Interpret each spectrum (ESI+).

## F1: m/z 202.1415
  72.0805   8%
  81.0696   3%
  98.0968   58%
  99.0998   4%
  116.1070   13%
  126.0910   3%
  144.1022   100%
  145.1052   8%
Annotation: Small ions: 144.1022 C7H14NO2+, 72.0805 C4H10N+. No formula scored well. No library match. tR 182 s.

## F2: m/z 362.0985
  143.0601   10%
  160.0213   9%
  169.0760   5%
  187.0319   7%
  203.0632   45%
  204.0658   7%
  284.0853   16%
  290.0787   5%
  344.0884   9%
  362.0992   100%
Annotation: Ion formula probably C17H20N3O2S2+. tR 596 s.
Peak assignments: m/z 362.0992 precursor | m/z 344.0884 C17H18N3OS2+ (H2O lost) | m/z 290.0787 C14H16N3S2+ (C3H4O2 lost) | m/z 284.0853 C15H14N3OS+ (C2H6OS lost) | m/z 203.0632 C11H11N2S+ | m/z 187.0319 C10H7N2S+ | m/z 169.0760 C11H9N2+ | m/z 160.0213 C9H6NS+ | m/z 143.0601 C9H7N2+

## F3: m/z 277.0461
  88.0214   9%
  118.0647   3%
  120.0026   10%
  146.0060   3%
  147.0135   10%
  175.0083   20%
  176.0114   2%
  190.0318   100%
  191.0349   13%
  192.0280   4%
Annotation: Candidate ion formulas, none certain: C13H13N2OS2+ (81% of fragment height). If right, neutral C13H12N2OS2, [M+H]+. If C13H13N2OS2+: fragments: 190.0318 C10H8NOS+, 88.0214 C3H6NS+. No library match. tR 679 s.

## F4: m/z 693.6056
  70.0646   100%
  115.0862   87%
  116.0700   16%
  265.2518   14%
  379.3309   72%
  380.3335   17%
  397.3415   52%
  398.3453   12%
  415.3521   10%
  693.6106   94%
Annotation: Small ions: 116.0700 C5H10NO2+, 115.0862 C5H11N2O+, 70.0646 C4H8N+. No formula scored well. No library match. tR 717 s.

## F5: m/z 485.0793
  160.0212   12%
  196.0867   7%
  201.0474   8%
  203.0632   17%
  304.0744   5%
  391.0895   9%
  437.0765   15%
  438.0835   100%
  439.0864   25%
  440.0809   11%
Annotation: Neutral losses: CH4S to 437.0765. Candidate ion formulas, none certain: C18H21N4O8S2+ (100% of fragment height). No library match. tR 634 s.

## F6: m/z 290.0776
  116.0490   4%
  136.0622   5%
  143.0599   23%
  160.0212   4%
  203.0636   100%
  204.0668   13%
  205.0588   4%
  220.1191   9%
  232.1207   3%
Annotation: Ion formula probably C14H16N3S2+. tR 585 s.
Peak assignments: m/z 203.0636 C11H11N2S+ (C3H5NS lost) | m/z 143.0599 C9H7N2+ | m/z 116.0490 C8H6N+

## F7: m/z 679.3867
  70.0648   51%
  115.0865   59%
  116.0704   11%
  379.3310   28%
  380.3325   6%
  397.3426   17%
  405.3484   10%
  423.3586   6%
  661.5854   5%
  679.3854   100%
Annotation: Small ions: 116.0704 C5H10NO2+, 115.0865 C5H11N2O+, 70.0648 C4H8N+. No formula scored well. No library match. tR 711 s.

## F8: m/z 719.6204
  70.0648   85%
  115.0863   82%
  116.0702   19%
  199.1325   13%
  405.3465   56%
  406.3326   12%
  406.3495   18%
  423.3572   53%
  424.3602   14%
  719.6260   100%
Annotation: Small ions: 116.0702 C5H10NO2+, 115.0863 C5H11N2O+, 70.0648 C4H8N+. No formula scored well. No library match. tR 719 s.

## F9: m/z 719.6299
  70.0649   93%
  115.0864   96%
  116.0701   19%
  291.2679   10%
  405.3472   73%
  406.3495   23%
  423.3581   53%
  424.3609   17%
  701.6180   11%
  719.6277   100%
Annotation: Likely formula C44H82N2O5 ([M+H]+, ion C44H83N2O5+). tR 727 s.
Structure candidates for C44H82N2O5 [M+H]+, most likely first: CCCCCCCCC=CC(CCCCCCCCC(=O)NC(CCCN)C(=O)O)OC(=O)CCCCCCCC=CCCCCCCCCC, p=0.13 | CCCCCCCCC=CCCCCCCCC(CC(=O)NC(CCCN)C(=O)O)OC(=O)CCCCCCCC=CCCCCCCCCC (in silico), p=0.06 | none of these, p=0.81
Peak assignments: m/z 719.6277 precursor | m/z 701.6180 C44H81N2O4+ (H2O lost) | m/z 423.3581 C25H47N2O3+ | m/z 405.3472 C25H45N2O2+ | m/z 291.2679 C20H35O+ | m/z 116.0701 C5H10NO2+ | m/z 115.0864 C5H11N2O+ | m/z 70.0649 C4H8N+

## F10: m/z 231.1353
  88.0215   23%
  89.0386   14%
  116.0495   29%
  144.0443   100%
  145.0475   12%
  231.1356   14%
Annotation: Ion formula probably C13H20NaO2+. Another ion of the same compound would help confirm this. Much of the strong signal is not assigned to this ion. tR 685 s.

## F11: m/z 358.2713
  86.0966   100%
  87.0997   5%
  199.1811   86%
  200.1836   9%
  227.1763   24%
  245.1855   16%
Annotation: Likely formula C18H35N3O4 ([M+H]+, ion C18H36N3O4+). tR 545 s.
Structure candidates for C18H35N3O4 [M+H]+, most likely first: Leu-leu-leu, CC(C)CC(N)C(=O)NC(CC(C)C)C(=O)NC(CC(C)C)C(=O)O, p=0.15 | Ile-Ile-Ile, CCC(C)C(N)C(=O)NC(C(=O)NC(C(=O)O)C(C)CC)C(C)CC, p=0.04 | none of these, p=0.81
Peak assignments: m/z 245.1855 C12H25N2O3+ | m/z 227.1763 C12H23N2O2+ | m/z 199.1811 C11H23N2O+ | m/z 86.0966 C5H12N+

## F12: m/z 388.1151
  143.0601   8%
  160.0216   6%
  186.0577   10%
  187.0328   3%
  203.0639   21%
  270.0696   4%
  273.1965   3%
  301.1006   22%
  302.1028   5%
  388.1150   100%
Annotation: Candidate ion formulas, none certain: C16H20F2N3O4S+ (95% of fragment height); C19H22N3O2S2+ (95% of fragment height). If right, neutral C16H19F2N3O4S, [M+H]+. If C16H20F2N3O4S+: fragment formulas: 160.0216 C9H6NS+, 143.0601 C9H7N2+. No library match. tR 605 s.

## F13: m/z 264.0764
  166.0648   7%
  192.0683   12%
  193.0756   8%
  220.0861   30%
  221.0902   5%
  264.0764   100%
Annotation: Ion formula probably C15H10N3O2+. tR 638 s.
Peak assignments: m/z 264.0764 precursor | m/z 220.0861 C14H10N3+ (CO2 lost) | m/z 193.0756 C13H9N2+ (C2HNO2 lost) | m/z 192.0683 C13H8N2+• | m/z 166.0648 C12H8N+ (C3H2N2O2 lost)

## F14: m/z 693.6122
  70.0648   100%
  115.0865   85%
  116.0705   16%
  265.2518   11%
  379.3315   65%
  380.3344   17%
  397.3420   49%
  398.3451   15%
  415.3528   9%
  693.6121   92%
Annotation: Likely formula C42H80N2O5 ([M+H]+, ion C42H81N2O5+). tR 741 s.
Structure candidates for C42H80N2O5 [M+H]+, most likely first: CCCCCCCCCCCCCCCC(CC(=O)NC(CCCN)C(=O)O)OC(=O)CCCCCCCCCC1CC1CCCCCC, p=0.30 | CCCCCCCCCC=CCCCCCCCC(=O)OC(CCCCCCCCC)CCCCCCCC(=O)NC(CCCN)C(=O)O, p=0.06 | CCCCCCCCC=CCCCCCCCCC(=O)OC(CCCCCCCCCCCCCCC)CC(=O)NC(CCCN)C(=O)O (in silico), p=0.03 | none of these, p=0.61
Peak assignments: m/z 693.6121 precursor | m/z 415.3528 C23H47N2O4+ | m/z 397.3420 C23H45N2O3+ | m/z 379.3315 C23H43N2O2+ | m/z 265.2518 C18H33O+ | m/z 116.0705 C5H10NO2+ | m/z 115.0865 C5H11N2O+ | m/z 70.0648 C4H8N+

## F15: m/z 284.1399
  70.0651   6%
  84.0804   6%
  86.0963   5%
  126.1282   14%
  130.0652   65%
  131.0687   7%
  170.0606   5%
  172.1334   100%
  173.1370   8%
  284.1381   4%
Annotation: Ion formula C16H18N3O2+; adduct and structure open. Much of the strong signal is not assigned to this ion. tR 531 s.

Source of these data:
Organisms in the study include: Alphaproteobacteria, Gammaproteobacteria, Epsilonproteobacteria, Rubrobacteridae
Acquired on: maXis
Material: bacterial cells
Extract: acetone extract of biomass
Method: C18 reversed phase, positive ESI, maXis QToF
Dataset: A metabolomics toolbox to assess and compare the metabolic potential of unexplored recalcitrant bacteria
